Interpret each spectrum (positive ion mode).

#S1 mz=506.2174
58.066   0.40 = C3H8N+ / 251.106   0.20 = C17H15O2+ / 279.101   0.54 = C18H15O3+ / 292.072   0.37 = C18H12O4+• / 307.096   0.39 = C19H15O4+ / 429.132   0.24 = C26H21O6+ (loss of C3H11NO) / 446.135   0.20 = C26H22O7+• / 461.158   0.88 = C27H25O7+ (loss of C2H7N) / 506.216   1.00 = precursor
Interpretation: Tentative composition C29H32NO7+. This ion alone may not settle the call. Observed at 298 s.

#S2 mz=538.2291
85.029   0.10 = C4H5O2+ / 131.049   0.04 = C9H7O+ / 137.060   1.00 = C8H9O2+ / 163.075   0.15 = C10H11O2+ / 223.095   0.08 = C12H15O4+ / 263.106   0.04 = C18H15O2+ / 291.101   0.17 = C19H15O3+ / 305.117   0.09 / 309.111   0.04 / 323.127   0.31 / 341.137   0.94 = C20H21O5+ / 359.148   0.55 = C20H23O6+
Interpretation: [M+NH4]+ of C26H32O11; a weak lead is Matairesinoside, COc1cc(CC2COC(=O)C2Cc2ccc(OC3OC(CO)C(O)C(O)C3O)c(OC)c2)ccc1O or something close to it. Likely class: Lignan glycosides. Observed at 299 s.
Possible structures for C26H32O11 [M+NH4]+ (probability): 0.53 Matairesinoside, COc1cc(CC2COC(=O)C2Cc2ccc(OC3OC(CO)C(O)C(O)C3O)c(OC)c2)ccc1O; 0.08 Styraxlignolide d, COc1cc(CC2C(=O)OCC2Cc2ccc(OC3OC(CO)C(O)C(O)C3O)c(OC)c2)ccc1O; 0.39 something else

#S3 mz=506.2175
58.066   0.39 = C3H8N+ / 236.083   0.04 / 251.106   0.19 = C17H15O2+ / 279.101   0.51 = C18H15O3+ / 292.073   0.38 = C18H12O4+• / 307.096   0.37 = C19H15O4+ / 429.132   0.25 = C26H21O6+ (loss of C3H11NO) / 446.134   0.22 = C26H22O7+• / 461.159   0.89 = C27H25O7+ (loss of C2H7N) / 506.217   1.00 = precursor
Interpretation: Tentative composition C29H32NO7+. This ion alone may not settle the call. Observed at 300 s.

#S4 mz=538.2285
85.029   0.07 = C4H5O2+ / 131.049   0.04 = C9H7O+ / 137.059   0.97 = C8H9O2+ / 163.075   0.14 = C10H11O2+ / 223.096   0.06 = C12H15O4+ / 263.106   0.05 = C18H15O2+ / 291.101   0.17 = C19H15O3+ / 305.117   0.07 / 323.127   0.31 / 341.138   1.00 = C20H21O5+ / 359.148   0.49 = C20H23O6+
Interpretation: [M+NH4]+ of C26H32O11; a weak lead is Matairesinoside, COc1cc(CC2COC(=O)C2Cc2ccc(OC3OC(CO)C(O)C(O)C3O)c(OC)c2)ccc1O or something close to it. Likely class: Lignan glycosides. Observed at 300 s.
Possible structures for C26H32O11 [M+NH4]+ (probability): 0.53 Matairesinoside, COc1cc(CC2COC(=O)C2Cc2ccc(OC3OC(CO)C(O)C(O)C3O)c(OC)c2)ccc1O; 0.08 Styraxlignolide d, COc1cc(CC2C(=O)OCC2Cc2ccc(OC3OC(CO)C(O)C(O)C3O)c(OC)c2)ccc1O; 0.39 something else

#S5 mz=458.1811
85.029   0.09 = C4H5O2+ / 127.039   0.04 = C6H7O3+ / 207.080   0.14 = C15H11O+ / 218.096   0.05 = C16H12N+ / 219.080   0.73 = C16H11O+ / 236.106   0.83 = C16H14NO+ / 237.090   0.86 = C16H13O2+ / 254.117   0.08 = C16H16NO2+ / 278.117   1.00 = C18H16NO2+ / 296.127   0.71 = C18H18NO3+ / 458.180   0.10 = precursor
Interpretation: Likely formula C24H27NO8 ([M+H]+, ion C24H28NO8+). Observed at 300 s.

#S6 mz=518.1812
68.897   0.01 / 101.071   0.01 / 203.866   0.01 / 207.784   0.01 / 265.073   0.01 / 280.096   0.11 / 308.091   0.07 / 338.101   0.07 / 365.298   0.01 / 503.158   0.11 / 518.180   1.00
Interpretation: Ranked ion formulas (unconfirmed): C29H28NO8+ (score 0.58, explains 75%). If right, neutral C29H27NO8, [M+H]+. Under C29H28NO8+: main product ions: 338.101 C19H16NO5+, 308.091 C18H14NO4+, 280.096 C17H14NO3+. Observed at 300 s.

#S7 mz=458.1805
60.045   0.05 = C2H6NO+ / 85.029   0.10 = C4H5O2+ / 207.080   0.13 = C15H11O+ / 218.096   0.04 = C16H12N+ / 219.080   0.71 = C16H11O+ / 236.106   0.78 = C16H14NO+ / 237.090   0.82 = C16H13O2+ / 254.117   0.08 = C16H16NO2+ / 278.117   1.00 = C18H16NO2+ / 296.128   0.68 = C18H18NO3+ / 458.181   0.10 = precursor
Interpretation: Likely formula C24H27NO8 ([M+H]+, ion C24H28NO8+). Observed at 301 s.

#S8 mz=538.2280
85.029   0.08 = C4H5O2+ / 137.059   0.98 = C8H9O2+ / 163.075   0.15 = C10H11O2+ / 223.096   0.08 = C12H15O4+ / 291.101   0.16 = C19H15O3+ / 305.117   0.07 / 323.127   0.30 / 341.138   1.00 = C20H21O5+ / 359.148   0.48 = C20H23O6+
Interpretation: [M+NH4]+ of C26H32O11; a weak lead is Matairesinoside, COc1cc(CC2COC(=O)C2Cc2ccc(OC3OC(CO)C(O)C(O)C3O)c(OC)c2)ccc1O or something close to it. Likely class: Lignan glycosides. Observed at 301 s.
Possible structures for C26H32O11 [M+NH4]+ (probability): 0.53 Matairesinoside, COc1cc(CC2COC(=O)C2Cc2ccc(OC3OC(CO)C(O)C(O)C3O)c(OC)c2)ccc1O; 0.08 Styraxlignolide d, COc1cc(CC2C(=O)OCC2Cc2ccc(OC3OC(CO)C(O)C(O)C3O)c(OC)c2)ccc1O; 0.39 something else

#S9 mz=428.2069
297.099   0.05 / 312.122   0.93 = C18H18NO4+ / 339.109   0.04 / 354.133   0.07 = C20H20NO5+ (loss of C4H10O) / 396.180   0.10 = C23H26NO5+ (loss of CH4O) / 428.206   1.00 = precursor
Interpretation: Likely formula C24H29NO6 ([M+H]+, ion C24H30NO6+). Observed at 302 s.

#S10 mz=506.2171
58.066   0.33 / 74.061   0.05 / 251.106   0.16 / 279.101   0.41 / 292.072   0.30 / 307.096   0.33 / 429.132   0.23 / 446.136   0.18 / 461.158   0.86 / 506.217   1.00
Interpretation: Losses from the precursor: C2H7N to 461.158. By mass alone: 74.061 C3H8NO+. Observed at 303 s.

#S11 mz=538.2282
85.029   0.08 = C4H5O2+ / 137.059   1.00 = C8H9O2+ / 163.075   0.14 = C10H11O2+ / 177.054   0.08 / 223.096   0.07 = C12H15O4+ / 291.100   0.21 = C19H15O3+ / 305.116   0.05 / 323.127   0.27 / 341.138   0.96 = C20H21O5+ / 359.147   0.48 = C20H23O6+
Interpretation: [M+NH4]+ of C26H32O11; a weak lead is Matairesinoside, COc1cc(CC2COC(=O)C2Cc2ccc(OC3OC(CO)C(O)C(O)C3O)c(OC)c2)ccc1O or something close to it. Likely class: Lignan glycosides. Observed at 303 s.
Possible structures for C26H32O11 [M+NH4]+ (probability): 0.53 Matairesinoside, COc1cc(CC2COC(=O)C2Cc2ccc(OC3OC(CO)C(O)C(O)C3O)c(OC)c2)ccc1O; 0.08 Styraxlignolide d, COc1cc(CC2C(=O)OCC2Cc2ccc(OC3OC(CO)C(O)C(O)C3O)c(OC)c2)ccc1O; 0.39 something else

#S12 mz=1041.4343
153.893   0.05 / 177.054   1.00 / 308.156   0.04 / 323.091   0.21 = C19H15O5+ / 337.656   0.05 / 337.690   0.05 / 411.191   0.11 / 439.184   0.30 / 587.238   0.09 = C20H43O19+ / 615.233   0.26 = C21H43O20+ / 745.665   0.10 / 777.281   0.07 = C34H49O20+
Interpretation: Tentative composition C48H74KO22+. This ion alone may not settle the call. Observed at 304 s.

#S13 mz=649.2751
167.071   0.13 = C9H11O3+ / 177.054   0.22 / 201.054   0.39 = C12H9O3+ / 213.055   0.12 = C13H9O3+ / 231.065   0.14 = C13H11O4+ / 247.076   0.06 = C17H11O2+ / 248.078   0.06 / 265.152   0.04 / 303.065   0.09 = C19H11O4+ / 335.091   0.58 = C20H15O5+ / 355.116   0.21 = C20H19O6+ / 367.117   1.00 = C21H19O6+ / 385.128   0.11 = C21H21O7+
Interpretation: Likely formula C35H40N2O10 ([M+H]+, ion C35H41N2O10+). Observed at 304 s.
Possible structures for C35H40N2O10 [M+H]+ (probability): 0.10 COc1cc(C=CC(=O)NCCCCNC(=O)C=Cc2cc(OC)c3c(c2)C(CO)C(c2cc(OC)c(O)c(OC)c2)O3)ccc1O (in silico); 0.90 something else

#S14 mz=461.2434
58.066   0.14 = C3H8N+ / 68.978   0.03 / 71.978   0.04 / 99.081   0.04 = C6H11O+ / 107.049   0.04 = C7H7O+ / 107.059   0.03 / 114.894   0.04 / 145.049   0.04 = C6H9O4+ / 165.091   0.13 = C10H13O2+ / 167.070   0.08 = C9H11O3+ / 177.054   0.39 / 214.121   0.09 = C14H16NO+ / 221.279   0.05 / 248.128   0.60 = C14H18NO3+ / 248.151   0.06 / 376.025   0.04 / 429.272   0.05 / 461.243   1.00 = precursor
Interpretation: Tentative composition C28H33N2O4+. Observed at 305 s.

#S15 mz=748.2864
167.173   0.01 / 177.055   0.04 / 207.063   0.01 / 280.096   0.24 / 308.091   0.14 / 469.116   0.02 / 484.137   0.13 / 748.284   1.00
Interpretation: Tentative composition C37H47O16+. The selected precursor is its M+1 isotope peak. Observed at 306 s.

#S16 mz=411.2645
163.038   0.07 = C9H7O3+ / 164.143   0.12 = C11H18N+ / 177.054   0.33 / 178.159   0.03 = C12H20N+ / 234.112   0.11 = C13H16NO3+ / 248.128   0.64 = C14H18NO3+ / 411.263   1.00 = precursor
Interpretation: Tentative composition C25H35N2O3+. Observed at 306 s.

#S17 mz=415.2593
72.081   0.13 = C4H10N+ / 145.028   0.07 = C9H5O2+ / 177.054   1.00 / 222.185   0.19 = C14H24NO+ / 239.211   0.29 = C14H27N2O+ / 248.128   0.21 = C14H18NO3+ / 415.258   0.50 = precursor
Interpretation: Likely formula C24H34N2O4 ([M+H]+, ion C24H35N2O4+). Likely class: Phenols. Observed at 306 s.

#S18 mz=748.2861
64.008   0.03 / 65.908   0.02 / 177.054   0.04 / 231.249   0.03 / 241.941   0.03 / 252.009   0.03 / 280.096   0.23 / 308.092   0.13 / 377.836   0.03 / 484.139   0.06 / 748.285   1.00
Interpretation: Tentative composition C37H47O16+. The selected precursor is its M+1 isotope peak. Observed at 307 s.

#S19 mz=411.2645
163.039   0.03 = C9H7O3+ / 164.143   0.11 = C11H18N+ / 177.054   0.29 / 234.112   0.03 = C13H16NO3+ / 248.127   0.46 = C14H18NO3+ / 411.263   1.00 = precursor
Interpretation: Tentative composition C25H35N2O3+. Observed at 308 s.

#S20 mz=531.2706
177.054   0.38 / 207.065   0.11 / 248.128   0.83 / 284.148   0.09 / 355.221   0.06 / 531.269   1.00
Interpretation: Tentative composition C26H41O11+. The selected precursor is its M+2 isotope peak. Observed at 308 s.

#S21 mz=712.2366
59.889   0.02 / 82.104   0.03 / 107.851   0.03 / 133.049   0.03 = C5H9O4+ / 177.053   0.04 / 207.064   0.08 = C7H12KN4O+ / 308.091   0.05 / 342.041   0.03 / 402.748   0.03 / 474.154   0.06 / 484.138   0.08 / 488.007   0.03 / 488.134   0.03 / 502.146   0.18 / 518.824   0.03 / 694.230   0.14 / 712.238   1.00 = precursor
Interpretation: Tentative composition C35H39KN5O9+. This ion alone may not settle the call. Observed at 309 s.

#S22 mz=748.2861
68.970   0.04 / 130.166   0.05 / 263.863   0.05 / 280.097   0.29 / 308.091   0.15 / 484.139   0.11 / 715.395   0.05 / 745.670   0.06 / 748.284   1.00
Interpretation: Tentative composition C37H47O16+. The selected precursor is its M+1 isotope peak. Observed at 309 s.

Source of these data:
Species: Nandina domestica
Acquired on: Orbitrap Fusion
Material: stem
Setting: botanical garden, adult live plants
Data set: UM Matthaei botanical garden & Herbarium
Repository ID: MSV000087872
